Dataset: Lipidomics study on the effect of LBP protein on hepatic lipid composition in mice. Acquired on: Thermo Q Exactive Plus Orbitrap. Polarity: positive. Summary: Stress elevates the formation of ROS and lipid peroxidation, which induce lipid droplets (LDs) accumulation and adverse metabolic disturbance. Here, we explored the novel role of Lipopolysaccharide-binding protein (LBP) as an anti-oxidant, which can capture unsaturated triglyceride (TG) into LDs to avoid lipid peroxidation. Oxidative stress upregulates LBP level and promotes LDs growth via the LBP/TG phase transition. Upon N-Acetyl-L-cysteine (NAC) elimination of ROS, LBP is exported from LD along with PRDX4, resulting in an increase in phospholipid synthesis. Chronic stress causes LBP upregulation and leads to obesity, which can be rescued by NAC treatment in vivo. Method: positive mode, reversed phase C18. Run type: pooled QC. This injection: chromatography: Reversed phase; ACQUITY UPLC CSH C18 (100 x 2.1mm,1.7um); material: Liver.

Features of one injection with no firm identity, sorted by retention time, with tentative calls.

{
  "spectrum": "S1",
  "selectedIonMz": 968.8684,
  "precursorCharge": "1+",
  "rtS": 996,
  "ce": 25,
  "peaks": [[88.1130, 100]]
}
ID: Tentative composition C62H114NO6+. A better scan would help confirm this.

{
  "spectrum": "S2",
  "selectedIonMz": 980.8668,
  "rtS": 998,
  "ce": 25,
  "peaks": [[81.0709, 20, "C6H9+"], [88.1130, 72], [93.0708, 12, "C7H9+"], [95.0865, 22, "C7H11+"], [102.1286, 100], [108.9724, 25], [109.1021, 13, "C8H13+"], [239.0958, 17, "C15H13NO2+•"], [299.0635, 28], [355.0704, 20], [359.0302, 24], [429.0901, 16], [650.5228, 13], [651.5359, 11], [652.5406, 15], [676.5400, 16], [696.5070, 16], [724.5380, 15]]
}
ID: Tentative composition C63H114NO6+. Likely class: Glycerolipids.

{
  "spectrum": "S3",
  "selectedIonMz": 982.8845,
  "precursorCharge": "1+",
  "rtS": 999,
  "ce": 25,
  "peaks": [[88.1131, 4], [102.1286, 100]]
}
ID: Tentative composition C63H116NO6+. A better scan would help confirm this.

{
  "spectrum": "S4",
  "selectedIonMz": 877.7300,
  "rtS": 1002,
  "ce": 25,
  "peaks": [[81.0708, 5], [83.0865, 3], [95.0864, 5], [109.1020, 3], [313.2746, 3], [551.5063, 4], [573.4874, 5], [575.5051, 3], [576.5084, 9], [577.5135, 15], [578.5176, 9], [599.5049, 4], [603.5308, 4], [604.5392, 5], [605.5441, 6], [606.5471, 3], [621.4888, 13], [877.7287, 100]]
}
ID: Ion formula C55H98NaO6+; adduct and structure open. A better scan would help confirm this.

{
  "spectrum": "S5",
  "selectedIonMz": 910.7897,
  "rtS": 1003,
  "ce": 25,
  "peaks": [[81.0709, 14, "C6H9+"], [83.0866, 11, "C6H11+"], [85.1021, 9, "C6H13+"], [91.0552, 8, "C7H7+"], [93.0711, 7, "C7H9+"], [95.0865, 19, "C7H11+"], [97.1022, 8, "C7H13+"], [109.1021, 15, "C8H13+"], [123.1174, 8, "C9H15+"], [262.2542, 23, "C18H32N+"], [264.2698, 69, "C18H34N+"], [293.2279, 8, "C22H29+"], [311.2384, 8, "C22H31O+"], [565.5215, 100, "C36H69O4+"], [610.5936, 10], [612.6108, 17], [623.5070, 21, "C41H67O4+"], [637.5228, 28, "C42H69O4+"]]
}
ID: Tentative composition C58H104NO6+.

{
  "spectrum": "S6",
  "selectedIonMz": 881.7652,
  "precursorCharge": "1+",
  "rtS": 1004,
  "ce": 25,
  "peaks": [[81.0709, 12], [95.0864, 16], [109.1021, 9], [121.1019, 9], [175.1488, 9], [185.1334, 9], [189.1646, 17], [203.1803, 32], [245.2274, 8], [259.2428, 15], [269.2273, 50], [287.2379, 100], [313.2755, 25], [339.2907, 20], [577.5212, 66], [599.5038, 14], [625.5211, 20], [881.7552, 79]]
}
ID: Ion formula C57H101O6+; adduct and structure open.

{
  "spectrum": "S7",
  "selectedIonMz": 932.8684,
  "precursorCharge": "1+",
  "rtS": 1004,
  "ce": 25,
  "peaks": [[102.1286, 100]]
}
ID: Tentative composition C59H114NO6+.

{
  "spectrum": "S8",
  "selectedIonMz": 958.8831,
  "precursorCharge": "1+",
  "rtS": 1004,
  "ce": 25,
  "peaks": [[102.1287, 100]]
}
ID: Tentative composition C61H116NO6+.

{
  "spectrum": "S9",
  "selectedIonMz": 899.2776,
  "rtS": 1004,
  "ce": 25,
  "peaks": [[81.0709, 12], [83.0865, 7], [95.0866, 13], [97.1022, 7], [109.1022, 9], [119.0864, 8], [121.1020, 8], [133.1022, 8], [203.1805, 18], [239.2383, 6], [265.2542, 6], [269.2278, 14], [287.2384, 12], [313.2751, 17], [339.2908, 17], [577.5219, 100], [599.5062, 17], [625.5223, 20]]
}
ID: Small ions: 133.1022 C10H13+, 121.1020 C9H13+, 119.0864 C9H11+, 109.1022 C8H13+, 97.1022 C7H13+, 95.0866 C7H11+, 83.0865 C6H11+, 81.0709 C6H9+. The spectrum may be mixed.

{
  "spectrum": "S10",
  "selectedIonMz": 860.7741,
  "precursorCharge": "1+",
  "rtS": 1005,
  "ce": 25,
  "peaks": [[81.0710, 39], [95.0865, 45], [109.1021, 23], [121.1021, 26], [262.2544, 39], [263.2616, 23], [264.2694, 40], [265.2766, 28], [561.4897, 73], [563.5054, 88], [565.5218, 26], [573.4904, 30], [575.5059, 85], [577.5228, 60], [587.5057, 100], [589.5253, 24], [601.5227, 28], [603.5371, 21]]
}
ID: Ion formula C54H102NO6+; adduct and structure open.

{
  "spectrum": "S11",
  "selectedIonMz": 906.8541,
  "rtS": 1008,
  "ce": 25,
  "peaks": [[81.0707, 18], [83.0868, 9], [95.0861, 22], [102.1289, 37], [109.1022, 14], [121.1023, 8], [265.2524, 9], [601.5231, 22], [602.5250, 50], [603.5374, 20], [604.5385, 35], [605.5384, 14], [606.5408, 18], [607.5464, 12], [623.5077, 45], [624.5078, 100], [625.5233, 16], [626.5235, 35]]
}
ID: Tentative composition C57H112NO6+.

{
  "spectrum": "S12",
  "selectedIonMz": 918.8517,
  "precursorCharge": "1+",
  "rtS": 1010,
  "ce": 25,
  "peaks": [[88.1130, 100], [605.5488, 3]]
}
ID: Tentative composition C58H112NO6+.

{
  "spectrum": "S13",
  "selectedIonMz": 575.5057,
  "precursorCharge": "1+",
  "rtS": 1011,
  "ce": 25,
  "peaks": [[81.0708, 18, "C6H9+"], [83.0865, 9, "C6H11+"], [85.1021, 6, "C6H13+"], [93.0708, 3, "C7H9+"], [95.0865, 21, "C7H11+"], [97.1021, 7, "C7H13+"], [107.0864, 3, "C8H11+"], [109.1020, 14, "C8H13+"], [121.1019, 6, "C9H13+"], [123.1175, 8, "C9H15+"], [135.1176, 5, "C10H15+"], [137.1332, 4, "C10H17+"], [149.1332, 3, "C11H17+"], [163.1487, 2, "C12H19+"], [239.2379, 6], [245.2274, 2], [263.2380, 7], [575.5056, 100, "C37H67O4+ (precursor)"]]
}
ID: Likely formula C37H68O5 ([M+H-H2O]+, ion C37H67O4+).

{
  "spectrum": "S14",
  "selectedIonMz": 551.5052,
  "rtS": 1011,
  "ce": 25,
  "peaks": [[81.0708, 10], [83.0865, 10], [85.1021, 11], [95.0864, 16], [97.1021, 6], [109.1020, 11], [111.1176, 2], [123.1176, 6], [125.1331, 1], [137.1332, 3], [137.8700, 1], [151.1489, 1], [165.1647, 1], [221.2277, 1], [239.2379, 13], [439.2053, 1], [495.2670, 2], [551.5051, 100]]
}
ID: Small ions: 165.1647 C12H21+, 151.1489 C11H19+, 137.1332 C10H17+, 125.1331 C9H17+, 123.1176 C9H15+, 111.1176 C8H15+, 109.1020 C8H13+, 97.1021 C7H13+, 95.0864 C7H11+, 85.1021 C6H13+, 83.0865 C6H11+, 81.0708 C6H9+.

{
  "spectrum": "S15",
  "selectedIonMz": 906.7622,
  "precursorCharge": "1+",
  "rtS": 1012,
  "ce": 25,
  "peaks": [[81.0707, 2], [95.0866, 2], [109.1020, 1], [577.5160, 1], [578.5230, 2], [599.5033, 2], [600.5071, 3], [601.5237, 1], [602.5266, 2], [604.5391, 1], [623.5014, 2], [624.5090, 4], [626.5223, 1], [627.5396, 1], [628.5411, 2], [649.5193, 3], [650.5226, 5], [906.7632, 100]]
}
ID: Ion formula C57H102NaO6+; adduct and structure open. What was isolated is the M+1 isotope of that ion.

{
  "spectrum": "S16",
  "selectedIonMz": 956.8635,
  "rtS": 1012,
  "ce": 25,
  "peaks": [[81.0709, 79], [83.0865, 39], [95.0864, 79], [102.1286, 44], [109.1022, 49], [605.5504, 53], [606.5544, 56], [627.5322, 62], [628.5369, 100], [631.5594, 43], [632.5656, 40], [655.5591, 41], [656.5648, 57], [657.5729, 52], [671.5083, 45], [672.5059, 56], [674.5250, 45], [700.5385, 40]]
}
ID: Tentative composition C61H112NO6+. What was isolated is the M+2 isotope of that ion.

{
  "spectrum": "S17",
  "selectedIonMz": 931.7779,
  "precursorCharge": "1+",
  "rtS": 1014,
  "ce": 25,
  "peaks": [[81.0709, 2, "C6H9+"], [83.0865, 2, "C6H11+"], [95.0864, 3, "C7H11+"], [109.1021, 2, "C8H13+"], [121.1020, 2, "C9H13+"], [577.5228, 2], [599.5062, 2], [603.5376, 2], [605.5457, 1], [625.5200, 3, "C39H70NaO4+"], [627.5363, 3, "C39H72NaO4+"], [629.5475, 2], [630.5479, 2], [631.5574, 3], [649.5198, 6, "C41H70NaO4+"], [653.5546, 2], [675.5356, 4, "C43H72NaO4+"], [931.7753, 100, "C59H104NaO6+ (precursor)"]]
}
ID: Tentative composition C59H104NaO6+.

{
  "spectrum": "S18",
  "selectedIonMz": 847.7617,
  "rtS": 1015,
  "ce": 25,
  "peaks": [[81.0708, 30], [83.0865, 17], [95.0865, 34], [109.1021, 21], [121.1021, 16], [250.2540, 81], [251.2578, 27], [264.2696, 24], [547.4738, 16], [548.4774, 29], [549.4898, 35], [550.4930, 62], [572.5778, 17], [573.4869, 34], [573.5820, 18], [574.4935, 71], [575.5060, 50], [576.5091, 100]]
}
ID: Ion formula C53H100NO6+; adduct and structure open. What was isolated is the M+1 isotope of that ion.

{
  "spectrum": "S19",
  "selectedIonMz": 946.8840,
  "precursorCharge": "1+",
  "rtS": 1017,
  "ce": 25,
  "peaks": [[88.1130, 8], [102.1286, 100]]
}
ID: Tentative composition C60H116NO6+.

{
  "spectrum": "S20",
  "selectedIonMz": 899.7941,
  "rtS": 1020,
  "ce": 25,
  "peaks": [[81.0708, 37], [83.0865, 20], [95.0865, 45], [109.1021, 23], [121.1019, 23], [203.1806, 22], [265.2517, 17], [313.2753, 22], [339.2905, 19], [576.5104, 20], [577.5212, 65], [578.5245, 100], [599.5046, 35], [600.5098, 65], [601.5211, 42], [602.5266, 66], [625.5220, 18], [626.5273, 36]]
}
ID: Ion formula C57H104NO6+; adduct and structure open. What was isolated is the M+1 isotope of that ion.

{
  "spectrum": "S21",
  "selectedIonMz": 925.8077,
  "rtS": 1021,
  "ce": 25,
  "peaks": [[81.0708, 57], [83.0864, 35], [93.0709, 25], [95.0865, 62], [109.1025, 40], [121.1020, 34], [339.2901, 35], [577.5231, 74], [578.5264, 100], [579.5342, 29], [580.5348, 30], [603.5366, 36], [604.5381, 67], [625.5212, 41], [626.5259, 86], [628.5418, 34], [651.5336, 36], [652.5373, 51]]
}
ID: Ion formula C59H106NO6+; adduct and structure open. What was isolated is the M+1 isotope of that ion.

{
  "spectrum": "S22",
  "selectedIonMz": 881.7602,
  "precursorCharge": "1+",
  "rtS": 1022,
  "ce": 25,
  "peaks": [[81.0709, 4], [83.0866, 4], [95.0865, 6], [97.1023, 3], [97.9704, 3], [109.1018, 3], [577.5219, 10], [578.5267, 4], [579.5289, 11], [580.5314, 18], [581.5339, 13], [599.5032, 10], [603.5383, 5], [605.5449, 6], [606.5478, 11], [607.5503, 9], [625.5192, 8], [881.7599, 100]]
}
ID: Tentative composition C55H102NaO6+.

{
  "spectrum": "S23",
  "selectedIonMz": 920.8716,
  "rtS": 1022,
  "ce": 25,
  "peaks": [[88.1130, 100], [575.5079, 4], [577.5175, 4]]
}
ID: Tentative composition C58H114NO6+.

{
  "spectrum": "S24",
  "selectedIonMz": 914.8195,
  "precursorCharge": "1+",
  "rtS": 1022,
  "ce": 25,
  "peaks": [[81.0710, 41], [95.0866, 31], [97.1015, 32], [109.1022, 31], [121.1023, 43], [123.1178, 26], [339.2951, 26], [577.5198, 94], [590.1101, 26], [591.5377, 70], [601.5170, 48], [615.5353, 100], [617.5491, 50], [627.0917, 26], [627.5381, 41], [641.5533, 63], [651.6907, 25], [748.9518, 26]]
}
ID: Ion formula C58H108NO6+; adduct and structure open.

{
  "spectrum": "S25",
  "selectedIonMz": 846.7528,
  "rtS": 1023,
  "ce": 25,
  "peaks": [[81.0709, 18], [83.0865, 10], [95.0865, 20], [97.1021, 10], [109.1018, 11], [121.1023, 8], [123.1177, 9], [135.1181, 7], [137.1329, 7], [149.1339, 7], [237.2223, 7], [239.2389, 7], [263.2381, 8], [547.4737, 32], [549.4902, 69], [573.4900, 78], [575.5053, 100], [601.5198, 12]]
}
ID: Small ions: 149.1339 C11H17+, 135.1181 C10H15+, 123.1177 C9H15+, 121.1023 C9H13+, 109.1018 C8H13+, 97.1021 C7H13+, 95.0865 C7H11+, 83.0865 C6H11+, 81.0709 C6H9+.
